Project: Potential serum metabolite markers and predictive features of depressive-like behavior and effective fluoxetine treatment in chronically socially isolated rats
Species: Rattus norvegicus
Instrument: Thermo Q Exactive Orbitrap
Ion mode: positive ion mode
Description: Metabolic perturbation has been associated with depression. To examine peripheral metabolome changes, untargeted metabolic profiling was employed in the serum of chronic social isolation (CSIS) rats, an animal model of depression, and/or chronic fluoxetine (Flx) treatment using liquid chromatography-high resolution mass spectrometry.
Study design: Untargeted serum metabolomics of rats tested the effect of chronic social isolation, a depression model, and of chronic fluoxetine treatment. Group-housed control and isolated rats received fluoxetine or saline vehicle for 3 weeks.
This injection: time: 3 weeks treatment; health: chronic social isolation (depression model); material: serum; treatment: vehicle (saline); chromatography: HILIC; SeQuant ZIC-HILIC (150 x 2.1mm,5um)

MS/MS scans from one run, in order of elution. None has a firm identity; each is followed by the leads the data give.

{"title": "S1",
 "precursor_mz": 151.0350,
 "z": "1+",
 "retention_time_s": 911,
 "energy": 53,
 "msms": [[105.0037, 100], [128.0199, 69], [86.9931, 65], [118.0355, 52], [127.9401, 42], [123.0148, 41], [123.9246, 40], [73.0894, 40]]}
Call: Probably not a sample metabolite as such: magnesium adduct ion, MgC5H7N2O2+. (p = 0.56)

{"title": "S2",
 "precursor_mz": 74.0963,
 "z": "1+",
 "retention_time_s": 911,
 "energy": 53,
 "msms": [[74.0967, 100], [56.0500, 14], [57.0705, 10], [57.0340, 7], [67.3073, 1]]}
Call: Tentative composition C4H12N+.

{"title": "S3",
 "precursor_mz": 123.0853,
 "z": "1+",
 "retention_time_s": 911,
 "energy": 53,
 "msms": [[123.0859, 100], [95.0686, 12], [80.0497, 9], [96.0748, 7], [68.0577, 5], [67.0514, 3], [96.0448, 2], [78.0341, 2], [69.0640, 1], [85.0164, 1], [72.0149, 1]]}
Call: Losses from the precursor: HCN to 96.0748.

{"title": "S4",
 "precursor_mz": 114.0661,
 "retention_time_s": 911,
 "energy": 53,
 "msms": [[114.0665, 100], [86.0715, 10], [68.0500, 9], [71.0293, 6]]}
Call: C4H8N3O+; most likely C4H7N3O as [M+H]+. No structure assigned.

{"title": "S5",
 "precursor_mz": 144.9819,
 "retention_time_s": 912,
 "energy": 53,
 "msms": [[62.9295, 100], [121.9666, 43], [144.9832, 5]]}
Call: Reads as inorganic or metal-containing ion. (p = 0.80)

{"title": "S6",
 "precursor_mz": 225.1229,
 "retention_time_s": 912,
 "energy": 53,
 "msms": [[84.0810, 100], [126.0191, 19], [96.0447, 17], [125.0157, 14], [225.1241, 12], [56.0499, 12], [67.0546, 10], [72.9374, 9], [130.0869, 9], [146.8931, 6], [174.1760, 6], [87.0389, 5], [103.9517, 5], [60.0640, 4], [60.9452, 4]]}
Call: Ion formula C11H17N2O3+; adduct and structure open. Class: Carboxylic acids and derivatives. (p = 1.00).
Peak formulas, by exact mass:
  225.1241 C11H17N2O3+ (precursor)
  130.0869 C6H12NO2+ (loss of C5H5NO)
  126.0191 C5H4NO3+ (loss of C6H13N)
  96.0447 C5H6NO+
  84.0810 C5H10N+
  67.0546 C5H7+
  56.0499 C3H6N+
Candidates, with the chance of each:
  2-amino-6-(3-hydroxypyridin-1-ium-1-yl)hexanoic acid, NC(CCCC[n+]1cccc(O)c1)C(=O)O as [M]+, p=0.22
  NC(CCCCn1ccc(=O)cc1)C(=O)O as [M+H]+ (in silico), p=0.06
  other, p=0.72

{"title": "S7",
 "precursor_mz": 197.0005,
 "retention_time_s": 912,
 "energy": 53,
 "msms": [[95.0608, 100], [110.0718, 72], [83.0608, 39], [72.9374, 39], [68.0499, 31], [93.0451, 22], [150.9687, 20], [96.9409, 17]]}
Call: No annotation. The spectrum may be mixed.

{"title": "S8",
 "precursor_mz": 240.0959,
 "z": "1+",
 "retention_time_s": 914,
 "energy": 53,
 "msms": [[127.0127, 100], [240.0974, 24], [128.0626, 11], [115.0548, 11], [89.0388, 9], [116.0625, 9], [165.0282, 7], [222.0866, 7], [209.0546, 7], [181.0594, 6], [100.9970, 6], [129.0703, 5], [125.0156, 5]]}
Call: Ion formula C13H17ClNO+; adduct and structure open. The selected precursor is its M+2 isotope peak.
